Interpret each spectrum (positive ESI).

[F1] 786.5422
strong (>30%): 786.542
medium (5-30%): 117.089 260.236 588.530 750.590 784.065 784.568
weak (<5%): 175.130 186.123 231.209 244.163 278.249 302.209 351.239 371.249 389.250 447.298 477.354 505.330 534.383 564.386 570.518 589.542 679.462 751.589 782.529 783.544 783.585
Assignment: Ion formula probably C46H77NO7P+. This scan alone may not settle the call. tR 512 s.

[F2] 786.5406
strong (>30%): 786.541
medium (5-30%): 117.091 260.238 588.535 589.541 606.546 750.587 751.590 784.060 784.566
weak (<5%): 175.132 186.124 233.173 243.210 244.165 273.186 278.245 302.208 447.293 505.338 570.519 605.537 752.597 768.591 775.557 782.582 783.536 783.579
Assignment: Ion formula probably C46H77NO7P+. This scan alone may not settle the call. tR 512 s.

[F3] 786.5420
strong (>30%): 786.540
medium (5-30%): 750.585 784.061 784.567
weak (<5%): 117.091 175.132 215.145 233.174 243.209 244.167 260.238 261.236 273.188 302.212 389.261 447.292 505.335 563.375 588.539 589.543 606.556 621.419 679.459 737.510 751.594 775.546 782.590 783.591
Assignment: Ion formula probably C46H77NO7P+. This scan alone may not settle the call. tR 513 s.

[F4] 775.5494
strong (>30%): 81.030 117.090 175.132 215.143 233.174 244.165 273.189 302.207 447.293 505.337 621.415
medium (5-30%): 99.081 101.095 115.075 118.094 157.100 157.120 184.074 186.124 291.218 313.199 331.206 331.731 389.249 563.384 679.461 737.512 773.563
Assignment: Fragments with one fitting formula: 157.100 C12H13+, 115.075 C6H11O2+. tR 514 s.

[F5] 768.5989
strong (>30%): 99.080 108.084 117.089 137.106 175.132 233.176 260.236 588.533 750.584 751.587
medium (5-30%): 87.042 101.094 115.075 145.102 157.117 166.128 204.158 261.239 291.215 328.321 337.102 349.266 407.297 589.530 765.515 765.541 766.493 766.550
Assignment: Ion formula probably C44H82NO9+. This scan alone may not settle the call. tR 514 s.

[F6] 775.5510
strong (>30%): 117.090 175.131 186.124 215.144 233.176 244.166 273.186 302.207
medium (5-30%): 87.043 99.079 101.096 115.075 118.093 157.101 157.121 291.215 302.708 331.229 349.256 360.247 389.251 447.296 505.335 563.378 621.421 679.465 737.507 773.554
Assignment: Fragments with one fitting formula: 157.101 C12H13+, 115.075 C6H11O2+, 101.096 C6H13O+. tR 514 s.

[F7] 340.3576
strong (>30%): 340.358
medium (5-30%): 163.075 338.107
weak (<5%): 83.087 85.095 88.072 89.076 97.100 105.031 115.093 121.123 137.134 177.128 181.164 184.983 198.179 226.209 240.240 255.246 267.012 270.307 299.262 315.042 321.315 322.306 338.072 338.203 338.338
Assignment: Ion formula probably C22H46NO+. This scan alone may not settle the call. tR 514 s.

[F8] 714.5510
strong (>30%): 262.252 [C18H32N+] 534.491 696.539 [C40H74NO8+ (loss of H2O)]
medium (5-30%): 87.044 [C4H7O2+] 117.091 [C6H13O2+] 250.252 [C17H32N+] 263.257 280.260 516.476 [C34H62NO2+] 517.483 535.494 697.549 [C40H75NO8+•]
weak (<5%): 200.124 203.132 245.227 264.264 504.489 711.536
Assignment: Tentatively the lipid HexCer 34:2;O3 (C40H75NO9, [M+H]+). (p = 0.59). tR 514 s.

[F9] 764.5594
strong (>30%): 117.090 [C6H13O2+] 166.127 175.132 [C9H19O3+] 204.156 233.175 [C12H25O4+] 291.216
medium (5-30%): 87.041 99.079 [C6H11O+] 101.094 108.085 115.075 [C6H11O2+] 137.108 157.120 173.120 224.169 262.201 [C13H28NO4+] 291.716 292.222 309.231 320.242 337.105 349.263 407.303 [C24H41NO4+•] 425.310 483.353 588.529 599.454 [C38H64O3P+] 750.591
Assignment: Tentatively the lipid PC 36:4 (C44H80NO8P, [M+H-H2O]+). This scan alone may not settle the call. (p = 0.66). tR 515 s.

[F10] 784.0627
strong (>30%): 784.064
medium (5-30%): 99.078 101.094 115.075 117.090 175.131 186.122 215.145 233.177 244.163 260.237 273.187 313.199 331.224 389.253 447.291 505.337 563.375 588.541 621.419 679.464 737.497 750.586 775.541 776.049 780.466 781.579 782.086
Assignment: Fragments with one fitting formula: 115.075 C6H11O2+. tR 515 s.

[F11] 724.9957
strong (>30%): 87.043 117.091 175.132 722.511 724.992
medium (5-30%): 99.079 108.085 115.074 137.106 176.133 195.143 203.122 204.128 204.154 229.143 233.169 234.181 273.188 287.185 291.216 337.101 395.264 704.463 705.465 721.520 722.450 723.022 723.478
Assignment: Fragments with one fitting formula: 117.091 C6H13O2+, 87.043 C4H7O2+. tR 515 s.

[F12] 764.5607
strong (>30%): 99.079 108.084 117.090 [C6H13O2+] 137.106 175.132 [C9H19O3+] 204.152 233.175 [C15H23NO+•] 262.196 291.220
medium (5-30%): 87.043 [C4H7O2+] 101.071 101.095 [C6H13O+] 115.074 [C6H11O2+] 146.109 157.123 166.128 176.136 195.146 224.169 234.174 291.720 320.234 [C16H35NO3P+] 320.739 349.260 [C21H35NO3+•] 378.283 407.296 425.310 762.536
Assignment: Tentatively the lipid PC 36:4 (C44H80NO8P, [M+H-H2O]+). This scan alone may not settle the call. (p = 0.68). tR 516 s.

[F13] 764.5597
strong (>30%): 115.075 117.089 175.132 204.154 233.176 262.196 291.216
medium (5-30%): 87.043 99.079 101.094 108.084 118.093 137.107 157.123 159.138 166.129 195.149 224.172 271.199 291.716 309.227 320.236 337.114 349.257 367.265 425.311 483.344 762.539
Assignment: Ion formula probably C44H79NO7P+. This scan alone may not settle the call. tR 517 s.

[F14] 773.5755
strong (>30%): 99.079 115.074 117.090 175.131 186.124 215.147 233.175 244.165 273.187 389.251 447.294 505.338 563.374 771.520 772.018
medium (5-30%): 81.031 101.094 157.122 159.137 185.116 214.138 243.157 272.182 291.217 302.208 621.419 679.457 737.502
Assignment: Fragments with one fitting formula: 157.122 C9H17O2+. tR 518 s.

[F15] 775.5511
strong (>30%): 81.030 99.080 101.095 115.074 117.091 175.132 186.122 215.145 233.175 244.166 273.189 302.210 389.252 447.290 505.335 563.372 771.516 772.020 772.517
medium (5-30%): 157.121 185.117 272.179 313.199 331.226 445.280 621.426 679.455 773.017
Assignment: Fragments with one fitting formula: 117.091 C6H13O2+, 99.080 C6H11O+. tR 519 s.

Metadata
Species: Homo sapiens
Acquired on: maXis
This injection: material: feces
Title: Danone fermentation study
